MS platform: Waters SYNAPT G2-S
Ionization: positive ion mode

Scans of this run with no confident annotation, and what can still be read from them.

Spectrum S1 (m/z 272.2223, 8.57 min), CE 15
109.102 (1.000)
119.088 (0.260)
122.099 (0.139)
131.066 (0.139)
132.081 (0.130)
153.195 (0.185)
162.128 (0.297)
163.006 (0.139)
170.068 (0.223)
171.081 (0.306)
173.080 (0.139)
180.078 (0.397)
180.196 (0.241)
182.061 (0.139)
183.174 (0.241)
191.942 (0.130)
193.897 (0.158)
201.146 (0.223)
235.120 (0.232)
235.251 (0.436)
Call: Best ion formula, uncertain: C15H30NO3+. Much of the strong signal is not assigned to this ion.

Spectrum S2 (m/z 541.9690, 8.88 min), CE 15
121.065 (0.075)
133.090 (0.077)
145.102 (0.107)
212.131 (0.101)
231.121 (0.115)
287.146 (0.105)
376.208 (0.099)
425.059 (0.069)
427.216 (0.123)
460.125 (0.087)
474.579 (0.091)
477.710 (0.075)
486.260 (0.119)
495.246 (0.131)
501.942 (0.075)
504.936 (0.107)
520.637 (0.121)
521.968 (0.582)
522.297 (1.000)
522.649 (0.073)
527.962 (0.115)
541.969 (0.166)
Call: Small ions: 145.102 C11H13+. Formula: undetermined. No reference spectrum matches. The spectrum may be mixed.

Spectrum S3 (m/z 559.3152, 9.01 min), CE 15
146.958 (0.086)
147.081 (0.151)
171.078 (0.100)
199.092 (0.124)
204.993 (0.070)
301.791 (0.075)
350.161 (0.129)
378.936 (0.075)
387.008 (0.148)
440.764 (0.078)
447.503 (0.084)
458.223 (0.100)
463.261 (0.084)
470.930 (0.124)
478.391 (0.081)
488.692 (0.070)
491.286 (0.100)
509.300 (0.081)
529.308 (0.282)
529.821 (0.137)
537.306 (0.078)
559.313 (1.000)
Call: Losses from the precursor: CH2O to 529.308. Formula: undetermined. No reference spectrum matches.

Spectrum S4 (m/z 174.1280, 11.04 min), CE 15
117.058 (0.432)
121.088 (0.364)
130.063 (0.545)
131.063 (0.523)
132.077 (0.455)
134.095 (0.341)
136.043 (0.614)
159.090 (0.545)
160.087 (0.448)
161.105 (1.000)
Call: Best ion formula, uncertain: C12H16N+. Much of the strong signal is not assigned to this ion. The spectrum may be mixed.

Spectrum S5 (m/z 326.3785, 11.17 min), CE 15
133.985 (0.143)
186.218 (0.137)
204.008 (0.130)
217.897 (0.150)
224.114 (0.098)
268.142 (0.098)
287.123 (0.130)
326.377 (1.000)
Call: Best ion formula, uncertain: C22H48N+. The spectrum may be mixed.

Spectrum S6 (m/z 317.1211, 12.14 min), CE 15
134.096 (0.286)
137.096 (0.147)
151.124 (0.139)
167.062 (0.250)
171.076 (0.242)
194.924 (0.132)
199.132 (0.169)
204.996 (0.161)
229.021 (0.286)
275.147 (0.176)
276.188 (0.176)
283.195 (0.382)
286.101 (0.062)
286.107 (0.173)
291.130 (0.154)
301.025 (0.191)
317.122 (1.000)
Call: Small ions: 151.124 C9H15N2+, 134.096 C9H12N+. Formula: undetermined. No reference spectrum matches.

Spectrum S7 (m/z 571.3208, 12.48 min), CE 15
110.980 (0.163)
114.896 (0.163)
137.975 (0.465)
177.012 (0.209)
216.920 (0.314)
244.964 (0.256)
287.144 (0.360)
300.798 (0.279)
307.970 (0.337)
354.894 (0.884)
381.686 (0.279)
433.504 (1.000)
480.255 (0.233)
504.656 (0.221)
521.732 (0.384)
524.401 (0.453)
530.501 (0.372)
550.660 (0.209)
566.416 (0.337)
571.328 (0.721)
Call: Reads as multiply charged ion. This ion alone may not settle the call. The spectrum may be mixed.
